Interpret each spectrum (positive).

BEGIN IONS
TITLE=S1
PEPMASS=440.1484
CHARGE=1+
335.106 5 C16H19N2O4S+
317.096 2
264.106 3
263.103 34 C13H15N2O4+
220.043 9 C11H10NO2S+
217.064 18
176.071 19 C10H10NO2+
161.046 3
160.043 100 C6H10NO2S+
148.076 3
145.061 21 C5H9N2O3+
120.081 8 C8H10N+
116.071 3
116.034 3
114.037 21 C5H8NS+
106.050 26 C3H8NO3+
END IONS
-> Tentative composition C19H26N3O7S+. Likely class: Carboxylic acids and derivatives. Confidence 0.62. Retention 3.2 min.
Chance of each structure for C19H25N3O7S [M+H]+: 11% CC1(C)SC(C(NC(=O)Cc2ccccc2)C(=O)NC(CO)C(=O)O)NC1C(=O)O (in silico); 5% CC1(C)SC(C(N=C(O)Cc2ccccc2)C(=O)OCC(N)C(=O)O)NC1C(=O)O; 84% something else

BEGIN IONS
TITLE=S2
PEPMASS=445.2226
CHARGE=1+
445.223 10 precursor
400.190 7
312.138 3
282.127 2
271.131 10
270.127 100 C12H20N3O2S+
228.089 3
227.085 45
226.101 10 C10H16N3OS+
174.112 3
166.069 4
162.112 2
END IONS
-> Ion C18H33N6O5S+, likely [M+H]+ of C18H32N6O5S; structure open. Confidence 0.74. Retention 3.4 min.
Chance of each structure: 49% [N-]=[N+]=NCCOCCOCCOCCNC(=O)CCCCC1SCC2NC(=O)NC21 as [M+H]+; 3% C=CC(=O)OCCNC(=O)NCCNC(=O)CCCCC1SCC2NC(=O)NC21 as [M+NH4]+; 48% something else

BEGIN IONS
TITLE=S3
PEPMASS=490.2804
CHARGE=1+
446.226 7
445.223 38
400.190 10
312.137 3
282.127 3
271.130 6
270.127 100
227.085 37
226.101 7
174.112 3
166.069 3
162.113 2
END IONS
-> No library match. No confident formula. Neutral losses: C2H7N to 445.223. Retention 3.4 min.

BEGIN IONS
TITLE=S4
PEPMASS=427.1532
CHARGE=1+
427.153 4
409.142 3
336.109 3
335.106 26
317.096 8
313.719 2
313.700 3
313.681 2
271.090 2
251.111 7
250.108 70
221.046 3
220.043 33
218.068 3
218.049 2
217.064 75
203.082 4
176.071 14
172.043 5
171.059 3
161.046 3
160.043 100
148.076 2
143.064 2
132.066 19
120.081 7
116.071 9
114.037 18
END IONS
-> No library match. Formula candidates: C19H27N2O7S+ (score 0.46, explains 87%). Fragments with one fitting formula: 132.066 C5H10NO3+, 120.081 C8H10N+, 116.071 C5H10NO2+. Retention 3.4 min.

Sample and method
Source: Mus musculus
Instrument: Q Exactive
Sample: extract: methanol-water (1:1), C18 fractions; material: primary neuronal culture; method: Q Exactive, C18 reverse phase, ESI positive, data-dependent MS/MS
Data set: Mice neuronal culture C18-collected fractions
Keywords: Mice neuronal cultures
Accession: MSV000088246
